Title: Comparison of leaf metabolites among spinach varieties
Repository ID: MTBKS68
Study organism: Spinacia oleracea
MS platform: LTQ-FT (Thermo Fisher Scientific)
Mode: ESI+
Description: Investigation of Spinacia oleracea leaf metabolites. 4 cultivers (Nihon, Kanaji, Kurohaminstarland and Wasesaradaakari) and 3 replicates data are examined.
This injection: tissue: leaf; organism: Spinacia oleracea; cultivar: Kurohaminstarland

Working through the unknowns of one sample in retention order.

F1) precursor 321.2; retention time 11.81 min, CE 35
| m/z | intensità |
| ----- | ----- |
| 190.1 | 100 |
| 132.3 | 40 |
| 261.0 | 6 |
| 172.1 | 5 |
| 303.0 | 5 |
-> Best ion formula, uncertain: C13H25N2O7+. This spectrum alone may not be enough to confirm it. Confidence 0.56. The spectrum may be mixed.

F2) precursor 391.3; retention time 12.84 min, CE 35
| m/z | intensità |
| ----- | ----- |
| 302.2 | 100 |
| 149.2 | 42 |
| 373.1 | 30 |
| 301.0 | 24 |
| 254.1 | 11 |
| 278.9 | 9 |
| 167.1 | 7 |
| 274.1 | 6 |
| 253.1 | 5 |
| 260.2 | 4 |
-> Best ion formula, uncertain: C24H39O4+. This spectrum alone may not be enough to confirm it.

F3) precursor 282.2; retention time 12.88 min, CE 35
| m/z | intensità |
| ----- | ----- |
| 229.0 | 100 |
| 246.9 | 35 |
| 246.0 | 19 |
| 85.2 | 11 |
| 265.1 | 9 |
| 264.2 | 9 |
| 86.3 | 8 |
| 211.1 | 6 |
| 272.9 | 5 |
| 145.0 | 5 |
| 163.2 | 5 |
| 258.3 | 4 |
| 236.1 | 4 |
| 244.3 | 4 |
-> Best ion formula, uncertain: C11H24NO7+. This spectrum alone may not be enough to confirm it.

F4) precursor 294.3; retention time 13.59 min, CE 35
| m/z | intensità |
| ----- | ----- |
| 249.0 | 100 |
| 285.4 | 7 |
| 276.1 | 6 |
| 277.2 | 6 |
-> Best ion formula, uncertain: C15H36NO4+. This spectrum alone may not be enough to confirm it.

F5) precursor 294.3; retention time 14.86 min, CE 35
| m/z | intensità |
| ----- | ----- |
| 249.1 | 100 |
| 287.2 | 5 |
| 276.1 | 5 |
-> Best ion formula, uncertain: C15H36NO4+. This spectrum alone may not be enough to confirm it.

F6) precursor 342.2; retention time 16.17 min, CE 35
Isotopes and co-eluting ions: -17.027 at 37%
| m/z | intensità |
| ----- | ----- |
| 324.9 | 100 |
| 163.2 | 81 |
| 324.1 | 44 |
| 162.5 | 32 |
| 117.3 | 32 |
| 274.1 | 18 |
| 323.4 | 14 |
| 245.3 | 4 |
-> Best ion formula, uncertain: C13H28NO9+. This spectrum alone may not be enough to confirm it.

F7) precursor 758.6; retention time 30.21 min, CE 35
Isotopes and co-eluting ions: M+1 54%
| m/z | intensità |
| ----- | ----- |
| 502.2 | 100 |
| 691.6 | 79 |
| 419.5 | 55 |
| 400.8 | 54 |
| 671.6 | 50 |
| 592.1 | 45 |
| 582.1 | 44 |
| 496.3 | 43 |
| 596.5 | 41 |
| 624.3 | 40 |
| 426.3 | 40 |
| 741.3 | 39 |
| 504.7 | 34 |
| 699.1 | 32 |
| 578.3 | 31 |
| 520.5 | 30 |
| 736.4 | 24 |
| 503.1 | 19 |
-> Best ion formula, uncertain: C42H81NO8P+. This spectrum alone may not be enough to confirm it.

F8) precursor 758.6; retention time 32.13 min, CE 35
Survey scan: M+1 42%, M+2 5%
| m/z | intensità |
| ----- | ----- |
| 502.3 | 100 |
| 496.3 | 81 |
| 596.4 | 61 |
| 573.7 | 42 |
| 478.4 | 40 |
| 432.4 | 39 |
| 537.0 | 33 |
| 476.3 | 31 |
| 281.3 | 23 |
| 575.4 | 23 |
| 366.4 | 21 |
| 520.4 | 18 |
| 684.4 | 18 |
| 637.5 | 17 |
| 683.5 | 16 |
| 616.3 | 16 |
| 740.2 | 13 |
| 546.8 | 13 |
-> Best ion formula, uncertain: C42H81NO8P+. This spectrum alone may not be enough to confirm it.

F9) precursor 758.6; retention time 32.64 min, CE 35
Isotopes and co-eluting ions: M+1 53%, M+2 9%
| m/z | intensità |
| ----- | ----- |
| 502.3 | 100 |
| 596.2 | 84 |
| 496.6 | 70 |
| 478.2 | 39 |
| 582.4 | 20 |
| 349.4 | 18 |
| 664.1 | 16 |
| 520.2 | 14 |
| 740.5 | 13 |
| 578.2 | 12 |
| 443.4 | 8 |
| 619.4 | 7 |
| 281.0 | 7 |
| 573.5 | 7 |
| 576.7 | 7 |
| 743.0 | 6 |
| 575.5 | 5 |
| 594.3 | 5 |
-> Best ion formula, uncertain: C42H81NO8P+. This spectrum alone may not be enough to confirm it.

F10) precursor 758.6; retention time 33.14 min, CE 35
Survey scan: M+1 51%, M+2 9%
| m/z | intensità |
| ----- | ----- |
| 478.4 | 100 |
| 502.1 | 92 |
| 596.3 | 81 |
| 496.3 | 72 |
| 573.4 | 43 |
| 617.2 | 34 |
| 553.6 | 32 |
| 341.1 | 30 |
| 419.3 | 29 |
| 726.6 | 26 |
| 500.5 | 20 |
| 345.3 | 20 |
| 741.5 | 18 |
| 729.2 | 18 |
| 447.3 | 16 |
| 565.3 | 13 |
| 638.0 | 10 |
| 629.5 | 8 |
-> Best ion formula, uncertain: C42H81NO8P+. This spectrum alone may not be enough to confirm it.

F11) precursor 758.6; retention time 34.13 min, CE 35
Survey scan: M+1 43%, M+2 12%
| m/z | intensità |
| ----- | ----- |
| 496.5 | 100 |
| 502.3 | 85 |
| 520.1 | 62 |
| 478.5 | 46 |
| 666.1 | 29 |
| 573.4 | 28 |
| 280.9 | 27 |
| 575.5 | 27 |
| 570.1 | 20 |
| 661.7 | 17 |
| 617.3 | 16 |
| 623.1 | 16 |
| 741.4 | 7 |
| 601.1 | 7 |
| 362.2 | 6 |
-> Best ion formula, uncertain: C42H81NO8P+. This spectrum alone may not be enough to confirm it. Confidence 0.76.

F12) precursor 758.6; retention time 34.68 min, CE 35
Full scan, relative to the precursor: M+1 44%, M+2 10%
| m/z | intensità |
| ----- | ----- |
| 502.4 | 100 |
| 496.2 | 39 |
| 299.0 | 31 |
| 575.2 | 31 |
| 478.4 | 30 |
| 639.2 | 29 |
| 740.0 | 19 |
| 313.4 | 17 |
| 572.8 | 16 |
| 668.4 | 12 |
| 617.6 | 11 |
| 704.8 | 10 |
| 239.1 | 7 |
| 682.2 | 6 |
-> Best ion formula, uncertain: C42H81NO8P+. This spectrum alone may not be enough to confirm it.

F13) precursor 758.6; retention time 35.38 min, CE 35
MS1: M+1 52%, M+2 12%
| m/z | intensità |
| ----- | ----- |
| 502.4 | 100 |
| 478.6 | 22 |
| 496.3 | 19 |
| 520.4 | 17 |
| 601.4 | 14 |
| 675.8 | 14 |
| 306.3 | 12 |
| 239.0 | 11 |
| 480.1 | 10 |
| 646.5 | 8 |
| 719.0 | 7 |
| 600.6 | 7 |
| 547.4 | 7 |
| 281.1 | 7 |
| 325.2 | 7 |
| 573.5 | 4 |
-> Best ion formula, uncertain: C42H81NO8P+. This spectrum alone may not be enough to confirm it. Confidence 0.76.

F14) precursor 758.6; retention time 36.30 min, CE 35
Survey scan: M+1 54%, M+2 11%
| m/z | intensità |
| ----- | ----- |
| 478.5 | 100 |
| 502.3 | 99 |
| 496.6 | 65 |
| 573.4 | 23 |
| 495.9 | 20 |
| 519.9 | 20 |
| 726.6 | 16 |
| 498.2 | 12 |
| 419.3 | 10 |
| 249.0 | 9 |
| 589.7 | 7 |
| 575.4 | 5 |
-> Best ion formula, uncertain: C42H81NO8P+. This spectrum alone may not be enough to confirm it.

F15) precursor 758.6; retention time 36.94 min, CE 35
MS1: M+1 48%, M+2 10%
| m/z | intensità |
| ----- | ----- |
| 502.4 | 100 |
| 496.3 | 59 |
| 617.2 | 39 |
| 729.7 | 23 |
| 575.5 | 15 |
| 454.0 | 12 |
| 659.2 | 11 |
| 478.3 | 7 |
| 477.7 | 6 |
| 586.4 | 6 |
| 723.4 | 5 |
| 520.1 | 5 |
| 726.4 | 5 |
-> Best ion formula, uncertain: C42H81NO8P+. This spectrum alone may not be enough to confirm it.
